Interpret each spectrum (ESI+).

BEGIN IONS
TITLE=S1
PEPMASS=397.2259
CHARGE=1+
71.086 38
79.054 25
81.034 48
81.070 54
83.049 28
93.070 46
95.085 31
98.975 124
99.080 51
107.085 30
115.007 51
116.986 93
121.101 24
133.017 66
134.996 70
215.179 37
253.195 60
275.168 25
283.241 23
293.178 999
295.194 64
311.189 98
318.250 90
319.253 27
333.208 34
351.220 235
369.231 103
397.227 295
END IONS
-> Losses from the precursor: CO to 369.231, CH2O2 to 351.220. Low-mass fragments fit 99.080 C6H11O+, 81.070 C6H9+. No confident formula. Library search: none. Eluted at 6.0 min.

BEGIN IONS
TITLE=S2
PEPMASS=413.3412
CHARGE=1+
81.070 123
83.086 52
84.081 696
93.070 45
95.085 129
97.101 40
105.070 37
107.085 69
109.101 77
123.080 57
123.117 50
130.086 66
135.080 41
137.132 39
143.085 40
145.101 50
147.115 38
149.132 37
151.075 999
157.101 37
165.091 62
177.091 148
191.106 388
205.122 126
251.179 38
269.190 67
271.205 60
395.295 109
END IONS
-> Low-mass fragments fit 145.101 C11H13+, 130.086 C6H12NO2+, 123.080 C8H11O+, 109.101 C8H13+, 107.085 C8H11+, 95.085 C7H11+, 84.081 C5H10N+, 83.086 C6H11+, 81.070 C6H9+. No confident formula. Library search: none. Eluted at 6.4 min.

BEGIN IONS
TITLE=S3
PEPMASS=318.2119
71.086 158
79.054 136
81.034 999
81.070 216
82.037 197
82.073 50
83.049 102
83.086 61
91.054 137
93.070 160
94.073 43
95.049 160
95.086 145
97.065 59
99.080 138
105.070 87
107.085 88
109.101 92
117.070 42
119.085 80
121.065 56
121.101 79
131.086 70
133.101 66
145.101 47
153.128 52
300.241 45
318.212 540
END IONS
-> Likely formula C18H30O3 ([M+Na]+, ion C18H30NaO3+). The selected precursor is its M+1 isotope peak. Confidence 0.78. Eluted at 6.1 min.

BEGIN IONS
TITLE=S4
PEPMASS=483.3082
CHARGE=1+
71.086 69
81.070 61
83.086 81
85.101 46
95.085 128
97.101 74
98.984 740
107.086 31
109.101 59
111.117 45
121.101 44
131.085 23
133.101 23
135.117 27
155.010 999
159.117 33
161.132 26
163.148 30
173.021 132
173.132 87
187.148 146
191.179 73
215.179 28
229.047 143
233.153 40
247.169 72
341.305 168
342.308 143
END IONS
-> A weak lead: LPG O-17:1, C23H47O8P, [M+H]+. Confidence 0.62. Eluted at 6.3 min.
Fragment ions: 341.305 = C21H41O3+; 247.169 = C16H23O2+; 233.153 = C15H21O2+; 229.047 = C6H14O7P+; 191.179 = C14H23+; 187.148 = C14H19+; 173.132 = C13H17+; 173.021 = C3H10O6P+; 155.010 = C3H8O5P+; 111.117 = C8H15+; 109.101 = C8H13+; 98.984 = H4O4P+; 97.101 = C7H13+; 95.085 = C7H11+; 85.101 = C6H13+; 83.086 = C6H11+; 81.070 = C6H9+; 71.086 = C5H11+

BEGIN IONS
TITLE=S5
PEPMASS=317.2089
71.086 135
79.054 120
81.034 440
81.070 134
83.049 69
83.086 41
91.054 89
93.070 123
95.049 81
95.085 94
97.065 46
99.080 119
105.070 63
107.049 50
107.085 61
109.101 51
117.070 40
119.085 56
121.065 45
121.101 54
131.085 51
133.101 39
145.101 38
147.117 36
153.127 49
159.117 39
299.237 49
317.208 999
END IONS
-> Likely formula C18H30O3 ([M+Na]+, ion C18H30NaO3+). Confidence 0.87. Eluted at 6.1 min.
Fragment ions: 317.208 = precursor; 159.117 = C12H15+; 153.127 = C10H17O+; 147.117 = C11H15+; 145.101 = C11H13+; 131.085 = C10H11+; 121.065 = C8H9O+; 119.085 = C9H11+; 117.070 = C9H9+; 109.101 = C8H13+; 107.085 = C8H11+; 107.049 = C7H7O+; 105.070 = C8H9+; 99.080 = C6H11O+; 97.065 = C6H9O+; 95.085 = C7H11+; 95.049 = C6H7O+; 93.070 = C7H9+; 91.054 = C7H7+; 83.086 = C6H11+; 83.049 = C5H7O+; 81.070 = C6H9+; 81.034 = C5H5O+; 79.054 = C6H7+; 71.086 = C5H11+

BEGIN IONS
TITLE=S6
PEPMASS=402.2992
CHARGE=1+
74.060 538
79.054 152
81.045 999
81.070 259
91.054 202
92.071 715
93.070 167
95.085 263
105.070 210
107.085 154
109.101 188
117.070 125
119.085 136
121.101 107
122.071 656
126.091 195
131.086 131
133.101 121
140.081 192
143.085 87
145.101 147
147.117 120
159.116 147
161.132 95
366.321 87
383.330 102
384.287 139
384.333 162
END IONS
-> Low-mass fragments fit 161.132 C12H17+, 159.116 C12H15+, 147.117 C11H15+, 145.101 C11H13+, 143.085 C11H11+, 140.081 C6H10N3O+, 131.086 C10H11+, 126.091 C7H12NO+, 122.071 C6H8N3+, 119.085 C9H11+, 117.070 C9H9+, 109.101 C8H13+, 107.085 C8H11+, 105.070 C8H9+, 95.085 C7H11+, 93.070 C7H9+, 92.071 C3H10NO2+, 91.054 C7H7+, 81.070 C6H9+, 81.045 C4H5N2+, 79.054 C6H7+, 74.060 C3H8NO+. No confident formula. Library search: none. Eluted at 6.1 min.

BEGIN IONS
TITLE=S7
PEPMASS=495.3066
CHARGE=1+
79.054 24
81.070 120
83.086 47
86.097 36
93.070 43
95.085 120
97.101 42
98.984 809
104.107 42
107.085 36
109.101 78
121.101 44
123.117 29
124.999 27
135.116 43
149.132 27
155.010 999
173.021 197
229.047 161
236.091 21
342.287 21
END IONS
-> Likely formula C24H47O8P ([M+H]+, ion C24H48O8P+). Class: Glycerophospholipids. Confidence 0.97. Eluted at 6.4 min.
Fragment ions: 229.047 = C6H14O7P+; 173.021 = C3H10O6P+; 155.010 = C3H8O5P+; 109.101 = C8H13+; 98.984 = H4O4P+; 97.101 = C7H13+; 95.085 = C7H11+; 93.070 = C7H9+; 83.086 = C6H11+; 81.070 = C6H9+

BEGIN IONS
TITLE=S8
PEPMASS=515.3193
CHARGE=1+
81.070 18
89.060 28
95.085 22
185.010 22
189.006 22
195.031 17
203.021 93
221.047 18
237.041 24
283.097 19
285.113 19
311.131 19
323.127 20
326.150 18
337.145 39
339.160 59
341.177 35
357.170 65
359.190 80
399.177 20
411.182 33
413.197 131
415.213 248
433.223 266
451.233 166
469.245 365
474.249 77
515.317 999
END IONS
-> Low-mass fragments fit 95.085 C7H11+, 89.060 C4H9O2+. No confident formula. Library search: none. Eluted at 6.3 min.

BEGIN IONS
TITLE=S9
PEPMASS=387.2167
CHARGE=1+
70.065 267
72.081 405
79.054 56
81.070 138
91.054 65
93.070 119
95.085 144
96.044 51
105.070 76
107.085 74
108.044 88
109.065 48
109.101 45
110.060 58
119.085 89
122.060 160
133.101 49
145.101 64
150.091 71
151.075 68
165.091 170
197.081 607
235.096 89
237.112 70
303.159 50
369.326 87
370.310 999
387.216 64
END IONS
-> Low-mass fragments fit 151.075 C9H11O2+, 150.091 C9H12NO+, 145.101 C11H13+, 122.060 C7H8NO+, 119.085 C9H11+, 110.060 C6H8NO+, 108.044 C6H6NO+, 107.085 C8H11+, 105.070 C8H9+, 96.044 C5H6NO+, 95.085 C7H11+, 93.070 C7H9+, 91.054 C7H7+, 81.070 C6H9+, 79.054 C6H7+, 72.081 C4H10N+, 70.065 C4H8N+. No confident formula. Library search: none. Eluted at 6.0 min.

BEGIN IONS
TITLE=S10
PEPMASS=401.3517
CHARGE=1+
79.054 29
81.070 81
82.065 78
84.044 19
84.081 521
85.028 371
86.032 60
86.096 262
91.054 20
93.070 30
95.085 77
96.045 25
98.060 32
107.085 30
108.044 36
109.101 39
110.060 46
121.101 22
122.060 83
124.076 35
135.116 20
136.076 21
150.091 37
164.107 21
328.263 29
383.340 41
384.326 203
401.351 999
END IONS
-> Tentative composition C26H45N2O+. Confidence 0.72. Eluted at 6.4 min.
Fragment ions: 401.351 = precursor; 384.326 = C26H42NO+ (loss of NH3); 383.340 = C26H43N2+ (loss of H2O); 328.263 = C22H34NO+ (loss of C4H11N); 164.107 = C10H14NO+; 150.091 = C9H12NO+; 124.076 = C7H10NO+; 122.060 = C7H8NO+; 110.060 = C6H8NO+; 109.101 = C8H13+; 108.044 = C6H6NO+; 107.085 = C8H11+; 98.060 = C5H8NO+; 96.045 = C5H6NO+; 95.085 = C7H11+; 93.070 = C7H9+; 86.096 = C5H12N+; 84.081 = C5H10N+; 82.065 = C5H8N+; 81.070 = C6H9+; 79.054 = C6H7+

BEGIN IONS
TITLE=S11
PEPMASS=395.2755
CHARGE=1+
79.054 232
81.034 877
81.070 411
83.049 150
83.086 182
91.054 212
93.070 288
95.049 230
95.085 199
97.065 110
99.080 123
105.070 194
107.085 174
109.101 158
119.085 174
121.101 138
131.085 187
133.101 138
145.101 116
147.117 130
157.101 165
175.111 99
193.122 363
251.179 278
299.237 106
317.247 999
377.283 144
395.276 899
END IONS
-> Low-mass fragments fit 157.101 C12H13+, 147.117 C11H15+, 145.101 C11H13+, 131.085 C10H11+, 119.085 C9H11+, 109.101 C8H13+, 107.085 C8H11+, 105.070 C8H9+, 99.080 C6H11O+, 97.065 C6H9O+, 95.085 C7H11+, 95.049 C6H7O+, 93.070 C7H9+, 91.054 C7H7+, 83.086 C6H11+, 83.049 C5H7O+, 81.070 C6H9+, 81.034 C5H5O+, 79.054 C6H7+. No confident formula. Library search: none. Eluted at 6.2 min.

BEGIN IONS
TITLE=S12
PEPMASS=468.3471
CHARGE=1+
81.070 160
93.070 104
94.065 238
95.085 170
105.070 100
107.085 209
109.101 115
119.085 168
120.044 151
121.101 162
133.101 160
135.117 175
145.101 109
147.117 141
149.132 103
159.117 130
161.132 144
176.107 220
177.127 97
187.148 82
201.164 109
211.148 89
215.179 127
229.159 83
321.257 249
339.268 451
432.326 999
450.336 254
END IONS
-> Tentatively CC(CCC(=O)Nc1ccccc1)C1CCC2C3CCC4CC(O)CCC4(C)C3CC(O)C12C or a related isomer (C30H45NO3, [M+H]+). Class: Steroids and steroid derivatives. Confidence 0.52. Eluted at 6.2 min.
Candidates for C30H45NO3 [M+H]+, with the chance of each: CC(CCC(=O)Nc1ccccc1)C1CCC2C3CCC4CC(O)CCC4(C)C3CC(O)C12C, p=46%; other, p=54%
Fragment ions: 450.336 = C30H44NO2+ (loss of H2O); 432.326 = C30H42NO+ (loss of 2 H2O); 339.268 = C24H35O+; 321.257 = C24H33+; 229.159 = C16H21O+; 215.179 = C16H23+; 211.148 = C16H19+; 201.164 = C15H21+; 187.148 = C14H19+; 177.127 = C12H17O+; 176.107 = C11H14NO+; 161.132 = C12H17+; 159.117 = C12H15+; 149.132 = C11H17+; 147.117 = C11H15+; 145.101 = C11H13+; 120.044 = C7H6NO+; 119.085 = C9H11+; 109.101 = C8H13+; 107.085 = C8H11+; 105.070 = C8H9+; 95.085 = C7H11+; 94.065 = C6H8N+; 93.070 = C7H9+; 81.070 = C6H9+

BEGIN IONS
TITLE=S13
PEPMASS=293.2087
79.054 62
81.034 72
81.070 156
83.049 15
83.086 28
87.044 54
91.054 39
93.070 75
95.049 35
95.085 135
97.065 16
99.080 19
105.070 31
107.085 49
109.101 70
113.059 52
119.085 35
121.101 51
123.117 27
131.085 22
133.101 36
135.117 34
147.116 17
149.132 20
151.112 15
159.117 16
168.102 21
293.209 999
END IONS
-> Low-mass fragments fit 113.059 C6H9O2+, 109.101 C8H13+, 99.080 C6H11O+, 97.065 C6H9O+, 95.085 C7H11+, 93.070 C7H9+, 91.054 C7H7+, 87.044 C4H7O2+, 83.086 C6H11+, 83.049 C5H7O+, 81.070 C6H9+, 81.034 C5H5O+, 79.054 C6H7+. Formula candidates: C16H30NaO3+ 0.19. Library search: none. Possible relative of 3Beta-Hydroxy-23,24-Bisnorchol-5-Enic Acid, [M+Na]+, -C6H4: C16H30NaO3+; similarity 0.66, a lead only. Eluted at 6.0 min.

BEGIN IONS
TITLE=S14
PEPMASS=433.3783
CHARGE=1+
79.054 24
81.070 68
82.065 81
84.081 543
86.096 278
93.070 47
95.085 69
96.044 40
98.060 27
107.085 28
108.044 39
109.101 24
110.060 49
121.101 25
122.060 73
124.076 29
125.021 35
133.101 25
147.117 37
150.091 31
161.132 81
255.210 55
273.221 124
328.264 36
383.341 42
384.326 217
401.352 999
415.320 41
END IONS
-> Losses from the precursor: CH4O to 401.352. Formula candidates: C27H49N2O2+ 0.61. Top candidate: [M+H]+ of C27H48N2O2. Under C27H49N2O2+: peaks explained: 401.352 C26H45N2O+, 384.326 C26H42NO+, 383.341 C26H43N2+, 273.221 C19H29O+, 161.132 C12H17+, 122.060 C7H8NO+, 110.060 C6H8NO+, 95.085 C7H11+, 93.070 C7H9+, 86.096 C5H12N+, 84.081 C5H10N+, 82.065 C5H8N+, 81.070 C6H9+. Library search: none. Eluted at 6.3 min.

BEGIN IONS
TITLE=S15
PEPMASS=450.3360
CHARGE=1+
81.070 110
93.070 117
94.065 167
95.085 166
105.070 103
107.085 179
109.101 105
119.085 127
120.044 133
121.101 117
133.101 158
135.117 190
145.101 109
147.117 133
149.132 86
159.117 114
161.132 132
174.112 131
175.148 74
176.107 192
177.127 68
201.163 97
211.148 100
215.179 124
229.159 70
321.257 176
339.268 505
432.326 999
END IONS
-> Tentative composition C30H44NO2+. Confidence 0.81. Eluted at 6.2 min.
Fragment ions: 432.326 = C30H42NO+ (loss of H2O); 339.268 = C24H35O+; 321.257 = C24H33+; 229.159 = C16H21O+; 215.179 = C16H23+; 211.148 = C16H19+; 201.163 = C15H21+; 177.127 = C12H17O+; 176.107 = C11H14NO+; 175.148 = C13H19+; 161.132 = C12H17+; 159.117 = C12H15+; 149.132 = C11H17+; 147.117 = C11H15+; 145.101 = C11H13+; 120.044 = C7H6NO+; 119.085 = C9H11+; 109.101 = C8H13+; 107.085 = C8H11+; 105.070 = C8H9+; 95.085 = C7H11+; 94.065 = C6H8N+; 93.070 = C7H9+; 81.070 = C6H9+

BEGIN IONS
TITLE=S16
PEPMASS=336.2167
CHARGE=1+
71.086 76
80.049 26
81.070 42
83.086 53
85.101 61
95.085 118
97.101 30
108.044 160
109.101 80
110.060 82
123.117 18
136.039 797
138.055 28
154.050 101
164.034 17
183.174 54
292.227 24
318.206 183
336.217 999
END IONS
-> Tentatively 5-(dodecanoylamino)-2-hydroxybenzoic acid, CCCCCCCCCCCC(=O)Nc1ccc(O)c(C(=O)O)c1 or a related isomer (C19H29NO4, [M+H]+). Class: Benzene and substituted derivatives. Confidence 0.53. Eluted at 6.2 min.
Candidates for C19H29NO4 [M+H]+, with the chance of each: 5-(dodecanoylamino)-2-hydroxybenzoic acid, CCCCCCCCCCCC(=O)Nc1ccc(O)c(C(=O)O)c1, p=47%; other, p=53%
Fragment ions: 336.217 = precursor; 318.206 = C19H28NO3+ (loss of H2O); 183.174 = C12H23O+; 154.050 = C7H8NO3+; 136.039 = C7H6NO2+; 110.060 = C6H8NO+; 109.101 = C8H13+; 108.044 = C6H6NO+; 95.085 = C7H11+; 85.101 = C6H13+; 83.086 = C6H11+; 81.070 = C6H9+; 71.086 = C5H11+

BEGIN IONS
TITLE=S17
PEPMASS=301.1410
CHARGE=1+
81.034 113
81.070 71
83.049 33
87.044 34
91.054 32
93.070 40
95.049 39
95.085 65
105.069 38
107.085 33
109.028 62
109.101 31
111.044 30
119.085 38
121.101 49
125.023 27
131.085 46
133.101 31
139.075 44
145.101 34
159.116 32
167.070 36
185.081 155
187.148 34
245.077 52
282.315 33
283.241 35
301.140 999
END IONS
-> Likely formula C16H22O4 ([M+Na]+, ion C16H22NaO4+). Confidence 0.71. Eluted at 6.2 min.
Candidates for C16H22O4 [M+Na]+, with the chance of each: Diisobutyl phthalate, CC(C)COC(=O)c1ccccc1C(=O)OCC(C)C, p=8%; Dibutyl terephthalate, CCCCOC(=O)c1ccc(C(=O)OCCCC)cc1, p=5%; other, p=87%
Fragment ions: 301.140 = precursor; 245.077 = C12H14NaO4+ (loss of C4H8); 187.148 = C14H19+; 185.081 = C9H13O4+; 167.070 = C9H11O3+; 159.116 = C12H15+; 145.101 = C11H13+; 139.075 = C8H11O2+; 131.085 = C10H11+; 125.023 = C6H5O3+; 119.085 = C9H11+; 111.044 = C6H7O2+; 109.101 = C8H13+; 109.028 = C6H5O2+; 107.085 = C8H11+; 105.069 = C8H9+; 95.085 = C7H11+; 95.049 = C6H7O+; 93.070 = C7H9+; 91.054 = C7H7+; 87.044 = C4H7O2+; 83.049 = C5H7O+; 81.070 = C6H9+; 81.034 = C5H5O+

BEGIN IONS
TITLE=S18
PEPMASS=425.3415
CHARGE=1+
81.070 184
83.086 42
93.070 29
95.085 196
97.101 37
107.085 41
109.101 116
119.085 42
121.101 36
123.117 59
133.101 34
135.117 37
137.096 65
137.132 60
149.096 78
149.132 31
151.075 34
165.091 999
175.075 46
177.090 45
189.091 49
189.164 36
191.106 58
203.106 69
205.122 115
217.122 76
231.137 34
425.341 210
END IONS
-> Tentatively alpha-Tocotrienol, CC(C)=CCCC(C)=CCCC(C)=CCCC1(C)CCc2c(C)c(O)c(C)c(C)c2O1 or a related isomer (C29H44O2, [M+H]+). Class: Prenol lipids. Confidence 0.52. Eluted at 6.0 min.
Candidates for C29H44O2 [M+H]+, with the chance of each: alpha-Tocotrienol, CC(C)=CCCC(C)=CCCC(C)=CCCC1(C)CCc2c(C)c(O)c(C)c(C)c2O1, p=38%; C=CC(=C(C)CCC=C(C)CCCC(C)C)C1(C)CCc2c(C)c(O)c(C)c(C)c2O1, p=3%; other, p=59%
Fragment ions: 425.341 = precursor; 217.122 = C14H17O2+; 205.122 = C13H17O2+; 203.106 = C13H15O2+; 191.106 = C12H15O2+; 189.091 = C12H13O2+; 177.090 = C11H13O2+; 175.075 = C11H11O2+; 165.091 = C10H13O2+; 149.096 = C10H13O+; 137.132 = C10H17+; 137.096 = C9H13O+; 119.085 = C9H11+; 109.101 = C8H13+; 107.085 = C8H11+; 95.085 = C7H11+; 83.086 = C6H11+; 81.070 = C6H9+

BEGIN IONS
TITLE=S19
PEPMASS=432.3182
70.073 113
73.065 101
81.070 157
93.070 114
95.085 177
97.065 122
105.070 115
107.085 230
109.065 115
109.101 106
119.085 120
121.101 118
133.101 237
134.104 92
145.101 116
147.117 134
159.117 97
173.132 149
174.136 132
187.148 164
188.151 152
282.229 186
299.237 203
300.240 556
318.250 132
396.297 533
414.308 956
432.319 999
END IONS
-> Losses from the precursor: H2O to 414.308, 2 H2O to 396.297. Low-mass fragments fit 173.132 C13H17+, 159.117 C12H15+, 147.117 C11H15+, 145.101 C11H13+, 119.085 C9H11+, 109.101 C8H13+, 109.065 C7H9O+, 107.085 C8H11+, 105.070 C8H9+, 97.065 C6H9O+, 95.085 C7H11+, 93.070 C7H9+, 81.070 C6H9+, 73.065 C4H9O+. No confident formula. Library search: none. Eluted at 6.4 min.

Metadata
Organisms in the study include: Homo sapiens, Solanum lycopersicum
Instrument: Q Exactive
Method: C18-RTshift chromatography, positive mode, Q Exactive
Group: mixture percent fecal 1_fecal 2_tomato_serum: 75_0_0_25
Extract: 70/30 methanol/water, SPE
Material: mixture of extracts
Project: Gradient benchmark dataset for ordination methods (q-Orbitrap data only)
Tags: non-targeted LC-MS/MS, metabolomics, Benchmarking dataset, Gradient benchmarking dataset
